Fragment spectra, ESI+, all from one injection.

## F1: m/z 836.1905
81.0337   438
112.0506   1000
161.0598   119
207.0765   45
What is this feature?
Best ion formula, uncertain: C29H40N7O18P2+. Estimated probability 0.56. RT = 1.4 min.
Chance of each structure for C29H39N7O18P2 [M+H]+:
- Cc1cn(C2CC(O)C(COP(=O)(O)OC3CC(n4ccc(N)nc4=O)OC3COP(=O)(O)OC3CC(n4cc(C)c(=O)[nH]c4=O)OC3CO)O2)c(=O)[nH]c1=O: 23%
- Cc1cn(C2CC(OP(=O)(O)OCC3OC(n4cc(C)c(=O)[nH]c4=O)CC3OP(=O)(O)OCC3OC(n4ccc(N)nc4=O)CC3O)C(CO)O2)c(=O)[nH]c1=O: 20%
- Cc1cn(C2CC(O)C(COP(=O)(O)OC3CC(n4cc(C)c(=O)[nH]c4=O)OC3COP(=O)(O)OC3CC(n4ccc(N)nc4=O)OC3CO)O2)c(=O)[nH]c1=O (in silico): 3%
- none of these: 54%
Peaks:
- m/z 112.0506 C4H6N3O+
- m/z 81.0337 C5H5O+

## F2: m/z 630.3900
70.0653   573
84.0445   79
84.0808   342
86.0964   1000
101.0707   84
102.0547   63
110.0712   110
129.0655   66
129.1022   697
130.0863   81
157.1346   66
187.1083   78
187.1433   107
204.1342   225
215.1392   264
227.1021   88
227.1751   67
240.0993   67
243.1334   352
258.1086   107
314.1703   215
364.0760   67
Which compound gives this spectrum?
Ranked ion formulas (unconfirmed): C38H52N3O5+, score 0.15. By mass alone: 130.0863 C6H12NO2+, 129.0655 C5H9N2O2+, 110.0712 C5H8N3+, 102.0547 C4H8NO2+, 101.0707 C4H9N2O+, 86.0964 C5H12N+, 84.0808 C5H10N+, 84.0445 C4H6NO+, 70.0653 C4H8N+. RT = 1.5 min

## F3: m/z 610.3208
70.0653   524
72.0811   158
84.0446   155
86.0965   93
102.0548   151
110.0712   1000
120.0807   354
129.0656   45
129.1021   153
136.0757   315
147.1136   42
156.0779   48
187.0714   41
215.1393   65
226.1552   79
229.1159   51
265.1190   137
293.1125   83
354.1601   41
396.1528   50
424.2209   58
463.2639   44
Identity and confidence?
By mass alone: 136.0757 C8H10NO+, 120.0807 C8H10N+, 110.0712 C5H8N3+, 102.0548 C4H8NO2+, 86.0965 C5H12N+, 84.0446 C4H6NO+, 72.0811 C4H10N+, 70.0653 C4H8N+. RT = 1.5 min

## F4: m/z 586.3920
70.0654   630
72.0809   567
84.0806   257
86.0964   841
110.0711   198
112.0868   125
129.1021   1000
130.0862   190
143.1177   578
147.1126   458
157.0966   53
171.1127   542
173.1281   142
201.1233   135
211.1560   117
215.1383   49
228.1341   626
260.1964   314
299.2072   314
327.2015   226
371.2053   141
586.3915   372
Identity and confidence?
[M+H]+ of C27H51N7O7; a weak lead is CCC(C)C(NC(=O)C(CC(C)C)NC(=O)CNC(=O)C(N)C(C)C)C(=O)NCC(=O)NC(CCCCN)C(=O)O or something close to it. Estimated probability 0.51. RT = 1.5 min.
Peaks:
- m/z 586.3915 C27H52N7O7+ (precursor)
- m/z 299.2072 C14H27N4O3+
- m/z 260.1964 C12H26N3O3+
- m/z 228.1341 C10H18N3O3+
- m/z 215.1383 C10H19N2O3+
- m/z 211.1560 C10H19N4O+
- m/z 201.1233 C9H17N2O3+
- m/z 173.1281 C8H17N2O2+
- m/z 171.1127 C8H15N2O2+
- m/z 157.0966 C7H13N2O2+
- m/z 147.1126 C6H15N2O2+
- m/z 143.1177 C7H15N2O+
- m/z 130.0862 C6H12NO2+
- m/z 112.0868 C5H10N3+
- m/z 110.0711 C5H8N3+
- m/z 86.0964 C5H12N+
- m/z 84.0806 C5H10N+
- m/z 72.0809 C4H10N+
- m/z 70.0654 C4H8N+

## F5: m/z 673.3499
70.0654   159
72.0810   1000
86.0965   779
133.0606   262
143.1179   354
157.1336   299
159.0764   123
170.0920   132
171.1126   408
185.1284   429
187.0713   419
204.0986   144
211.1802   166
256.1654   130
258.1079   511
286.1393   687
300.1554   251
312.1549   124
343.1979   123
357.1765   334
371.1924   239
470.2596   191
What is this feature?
By mass alone: 170.0920 C7H12N3O2+, 159.0764 C6H11N2O3+, 157.1336 C8H17N2O+, 143.1179 C7H15N2O+, 86.0965 C5H12N+, 72.0810 C4H10N+, 70.0654 C4H8N+. RT = 1.5 min

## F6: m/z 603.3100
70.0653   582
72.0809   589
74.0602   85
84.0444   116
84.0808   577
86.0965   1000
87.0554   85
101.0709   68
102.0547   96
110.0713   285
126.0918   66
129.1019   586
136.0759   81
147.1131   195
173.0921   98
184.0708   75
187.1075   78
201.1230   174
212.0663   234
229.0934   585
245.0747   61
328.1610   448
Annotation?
By mass alone: 173.0921 C7H13N2O3+, 147.1131 C6H15N2O2+, 136.0759 C8H10NO+, 126.0918 C7H12NO+, 110.0713 C5H8N3+, 102.0547 C4H8NO2+, 101.0709 C4H9N2O+, 87.0554 C3H7N2O+, 86.0965 C5H12N+, 84.0808 C5H10N+, 84.0444 C4H6NO+, 74.0602 C3H8NO+, 72.0809 C4H10N+, 70.0653 C4H8N+. RT = 1.6 min

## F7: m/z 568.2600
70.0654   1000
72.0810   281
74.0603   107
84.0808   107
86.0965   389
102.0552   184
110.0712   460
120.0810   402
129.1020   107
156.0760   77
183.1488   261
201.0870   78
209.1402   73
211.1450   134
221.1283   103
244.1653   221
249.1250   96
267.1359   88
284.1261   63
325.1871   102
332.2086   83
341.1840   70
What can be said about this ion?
Best ion formula, uncertain: C25H38N5O10+. The call may need more than this one scan. Estimated probability 0.70. RT = 1.6 min.
Peaks:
- m/z 332.2086 C17H26N5O2+
- m/z 244.1653 C11H22N3O3+
- m/z 221.1283 C12H17N2O2+
- m/z 211.1450 C11H19N2O2+
- m/z 209.1402 C10H17N4O+
- m/z 201.0870 C8H13N2O4+
- m/z 183.1488 C10H19N2O+
- m/z 156.0760 C6H10N3O2+
- m/z 120.0810 C8H10N+
- m/z 110.0712 C5H8N3+
- m/z 102.0552 C4H8NO2+
- m/z 86.0965 C5H12N+
- m/z 84.0808 C5H10N+
- m/z 74.0603 C3H8NO+
- m/z 72.0810 C4H10N+
- m/z 70.0654 C4H8N+

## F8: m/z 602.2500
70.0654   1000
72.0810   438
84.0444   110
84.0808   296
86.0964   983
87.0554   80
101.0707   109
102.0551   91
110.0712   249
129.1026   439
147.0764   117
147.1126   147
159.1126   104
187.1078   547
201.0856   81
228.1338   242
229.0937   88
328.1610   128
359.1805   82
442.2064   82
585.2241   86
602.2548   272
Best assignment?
Ranked ion formulas (unconfirmed): C21H40N5O15+, score 0.11. By mass alone: 159.1126 C7H15N2O2+, 147.1126 C6H15N2O2+, 147.0764 C5H11N2O3+, 110.0712 C5H8N3+, 102.0551 C4H8NO2+, 101.0707 C4H9N2O+, 87.0554 C3H7N2O+, 86.0964 C5H12N+, 84.0808 C5H10N+, 84.0444 C4H6NO+, 72.0810 C4H10N+, 70.0654 C4H8N+. RT = 1.6 min

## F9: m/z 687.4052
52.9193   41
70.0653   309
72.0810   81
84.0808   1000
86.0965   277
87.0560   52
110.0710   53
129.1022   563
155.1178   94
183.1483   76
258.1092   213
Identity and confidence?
Ranked ion formulas (unconfirmed): C34H59N2O12+, score 0.23. By mass alone: 155.1178 C8H15N2O+, 110.0710 C5H8N3+, 87.0560 C3H7N2O+, 86.0965 C5H12N+, 84.0808 C5H10N+, 72.0810 C4H10N+, 70.0653 C4H8N+. RT = 1.6 min

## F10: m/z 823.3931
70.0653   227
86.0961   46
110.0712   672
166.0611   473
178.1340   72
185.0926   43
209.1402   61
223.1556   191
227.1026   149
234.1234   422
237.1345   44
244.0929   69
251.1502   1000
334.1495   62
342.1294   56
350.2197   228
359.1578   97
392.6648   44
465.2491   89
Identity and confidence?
By mass alone: 110.0712 C5H8N3+, 70.0653 C4H8N+. RT = 1.6 min

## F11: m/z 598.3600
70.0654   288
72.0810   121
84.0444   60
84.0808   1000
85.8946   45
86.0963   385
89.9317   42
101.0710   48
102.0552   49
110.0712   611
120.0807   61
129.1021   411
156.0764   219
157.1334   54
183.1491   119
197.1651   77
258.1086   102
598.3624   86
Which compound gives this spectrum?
By mass alone: 157.1334 C8H17N2O+, 156.0764 C6H10N3O2+, 120.0807 C8H10N+, 110.0712 C5H8N3+, 86.0963 C5H12N+, 84.0808 C5H10N+, 84.0444 C4H6NO+, 72.0810 C4H10N+, 70.0654 C4H8N+. RT = 1.7 min

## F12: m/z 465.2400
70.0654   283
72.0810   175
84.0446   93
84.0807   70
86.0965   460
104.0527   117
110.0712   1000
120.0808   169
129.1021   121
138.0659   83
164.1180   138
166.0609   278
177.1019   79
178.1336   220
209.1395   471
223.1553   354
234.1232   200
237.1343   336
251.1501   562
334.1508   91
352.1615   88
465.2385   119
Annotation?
By mass alone: 164.1180 C9H14N3+, 138.0659 C6H8N3O+, 120.0808 C8H10N+, 110.0712 C5H8N3+, 86.0965 C5H12N+, 84.0807 C5H10N+, 84.0446 C4H6NO+, 72.0810 C4H10N+, 70.0654 C4H8N+. RT = 1.7 min

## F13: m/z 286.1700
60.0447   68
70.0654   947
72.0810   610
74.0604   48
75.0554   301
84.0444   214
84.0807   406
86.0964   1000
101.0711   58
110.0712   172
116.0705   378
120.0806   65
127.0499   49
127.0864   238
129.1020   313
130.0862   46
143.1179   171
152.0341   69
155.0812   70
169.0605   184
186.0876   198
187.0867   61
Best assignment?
By mass alone: 143.1179 C7H15N2O+, 127.0864 C6H11N2O+, 110.0712 C5H8N3+, 101.0711 C4H9N2O+, 86.0964 C5H12N+, 84.0807 C5H10N+, 84.0444 C4H6NO+, 75.0554 C2H7N2O+, 72.0810 C4H10N+, 70.0654 C4H8N+, 60.0447 C2H6NO+. RT = 1.7 min

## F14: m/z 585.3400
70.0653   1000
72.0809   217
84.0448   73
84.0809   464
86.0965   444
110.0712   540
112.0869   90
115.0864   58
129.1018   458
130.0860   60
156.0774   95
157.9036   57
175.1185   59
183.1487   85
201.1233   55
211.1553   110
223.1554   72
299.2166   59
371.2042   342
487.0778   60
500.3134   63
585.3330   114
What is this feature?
By mass alone: 115.0864 C5H11N2O+, 112.0869 C5H10N3+, 110.0712 C5H8N3+, 86.0965 C5H12N+, 84.0809 C5H10N+, 84.0448 C4H6NO+, 72.0809 C4H10N+, 70.0653 C4H8N+. RT = 1.8 min

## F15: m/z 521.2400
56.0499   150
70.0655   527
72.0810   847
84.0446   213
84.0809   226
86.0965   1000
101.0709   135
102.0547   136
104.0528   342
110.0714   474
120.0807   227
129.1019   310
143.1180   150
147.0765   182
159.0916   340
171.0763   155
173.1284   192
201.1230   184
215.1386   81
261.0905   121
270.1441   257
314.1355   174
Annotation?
By mass alone: 173.1284 C8H17N2O2+, 171.0763 C7H11N2O3+, 159.0916 C10H11N2+, 147.0765 C5H11N2O3+, 143.1180 C7H15N2O+, 120.0807 C8H10N+, 110.0714 C5H8N3+, 102.0547 C4H8NO2+, 101.0709 C4H9N2O+, 86.0965 C5H12N+, 84.0809 C5H10N+, 84.0446 C4H6NO+, 72.0810 C4H10N+, 70.0655 C4H8N+, 56.0499 C3H6N+. RT = 1.9 min

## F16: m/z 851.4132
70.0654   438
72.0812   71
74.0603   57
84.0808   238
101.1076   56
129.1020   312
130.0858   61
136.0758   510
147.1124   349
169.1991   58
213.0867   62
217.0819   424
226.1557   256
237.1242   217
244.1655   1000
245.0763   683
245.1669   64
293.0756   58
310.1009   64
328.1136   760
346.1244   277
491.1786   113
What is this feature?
Best ion formula, uncertain: C36H60N8NaO14+. Another ion of the same compound would help confirm this. Estimated probability 0.60. RT = 1.9 min.
Peaks:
- m/z 244.1655 C11H22N3O3+
- m/z 217.0819 C8H13N2O5+
- m/z 147.1124 C6H15N2O2+
- m/z 136.0758 C8H10NO+
- m/z 130.0858 C6H12NO2+
- m/z 101.1076 C5H13N2+
- m/z 84.0808 C5H10N+
- m/z 74.0603 C3H8NO+
- m/z 72.0812 C4H10N+
- m/z 70.0654 C4H8N+

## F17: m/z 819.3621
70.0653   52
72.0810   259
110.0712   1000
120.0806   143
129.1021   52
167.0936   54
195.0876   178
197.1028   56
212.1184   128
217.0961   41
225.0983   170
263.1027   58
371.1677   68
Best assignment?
By mass alone: 120.0806 C8H10N+, 110.0712 C5H8N3+, 72.0810 C4H10N+, 70.0653 C4H8N+. RT = 1.9 min

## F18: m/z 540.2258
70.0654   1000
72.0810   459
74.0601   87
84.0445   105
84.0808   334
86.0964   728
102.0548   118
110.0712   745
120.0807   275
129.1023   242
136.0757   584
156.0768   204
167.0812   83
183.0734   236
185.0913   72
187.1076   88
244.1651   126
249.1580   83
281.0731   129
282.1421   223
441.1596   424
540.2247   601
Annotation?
Best ion formula, uncertain: C21H35N5NaO10+. Another ion of the same compound would help confirm this. Estimated probability 0.77. RT = 1.9 min.
Peaks:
- m/z 540.2247 C21H35N5NaO10+ (precursor)
- m/z 249.1580 C12H22N2NaO2+
- m/z 244.1651 C11H22N3O3+
- m/z 187.1076 C8H15N2O3+
- m/z 185.0913 C8H13N2O3+
- m/z 183.0734 C6H12N2NaO3+
- m/z 167.0812 C8H11N2O2+
- m/z 156.0768 C6H10N3O2+
- m/z 136.0757 C8H10NO+
- m/z 120.0807 C8H10N+
- m/z 110.0712 C5H8N3+
- m/z 102.0548 C4H8NO2+
- m/z 86.0964 C5H12N+
- m/z 84.0808 C5H10N+
- m/z 84.0445 C4H6NO+
- m/z 74.0601 C3H8NO+
- m/z 72.0810 C4H10N+
- m/z 70.0654 C4H8N+

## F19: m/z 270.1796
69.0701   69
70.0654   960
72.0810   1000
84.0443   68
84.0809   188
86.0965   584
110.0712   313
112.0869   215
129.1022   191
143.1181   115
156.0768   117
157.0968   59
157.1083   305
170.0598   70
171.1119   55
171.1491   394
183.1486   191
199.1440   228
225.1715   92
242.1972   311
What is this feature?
By mass alone: 171.1491 C9H19N2O+, 156.0768 C6H10N3O2+, 143.1181 C7H15N2O+, 112.0869 C5H10N3+, 110.0712 C5H8N3+, 86.0965 C5H12N+, 84.0809 C5H10N+, 84.0443 C4H6NO+, 72.0810 C4H10N+, 70.0654 C4H8N+, 69.0701 C5H9+. RT = 2.0 min

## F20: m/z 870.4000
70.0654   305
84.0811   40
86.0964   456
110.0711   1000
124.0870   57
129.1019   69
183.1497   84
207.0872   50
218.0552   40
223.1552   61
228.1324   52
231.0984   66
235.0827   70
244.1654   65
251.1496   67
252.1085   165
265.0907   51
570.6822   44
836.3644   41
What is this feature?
By mass alone: 124.0870 C6H10N3+, 110.0711 C5H8N3+, 86.0964 C5H12N+, 70.0654 C4H8N+. RT = 2.1 min

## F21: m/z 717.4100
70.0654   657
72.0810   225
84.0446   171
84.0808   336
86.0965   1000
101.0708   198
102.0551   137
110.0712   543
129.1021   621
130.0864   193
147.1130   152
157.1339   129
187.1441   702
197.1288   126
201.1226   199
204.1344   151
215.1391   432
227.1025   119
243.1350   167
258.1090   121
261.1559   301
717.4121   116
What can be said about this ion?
By mass alone: 157.1339 C8H17N2O+, 147.1130 C6H15N2O2+, 130.0864 C6H12NO2+, 110.0712 C5H8N3+, 102.0551 C4H8NO2+, 101.0708 C4H9N2O+, 86.0965 C5H12N+, 84.0808 C5H10N+, 84.0446 C4H6NO+, 72.0810 C4H10N+, 70.0654 C4H8N+. RT = 2.1 min

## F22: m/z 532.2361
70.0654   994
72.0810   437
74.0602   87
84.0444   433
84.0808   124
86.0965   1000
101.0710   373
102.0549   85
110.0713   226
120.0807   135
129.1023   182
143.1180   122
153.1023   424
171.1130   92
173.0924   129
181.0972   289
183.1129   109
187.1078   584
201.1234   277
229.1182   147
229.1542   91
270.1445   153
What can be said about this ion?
Ranked ion formulas (unconfirmed): C19H38N3O14+, score 0.11. By mass alone: 171.1130 C8H15N2O2+, 153.1023 C8H13N2O+, 143.1180 C7H15N2O+, 120.0807 C8H10N+, 110.0713 C5H8N3+, 102.0549 C4H8NO2+, 101.0710 C4H9N2O+, 86.0965 C5H12N+, 84.0808 C5H10N+, 84.0444 C4H6NO+, 74.0602 C3H8NO+, 72.0810 C4H10N+, 70.0654 C4H8N+. RT = 2.2 min

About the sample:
Sample origin: Mus musculus
Instrument: Q Exactive
Sample: extract: methanol-water (1:1); material: ileum; method: reverse phase C18, positive ESI, Q Exactive
Data set: ABX 3D Mouse Plates 1-16
Accession: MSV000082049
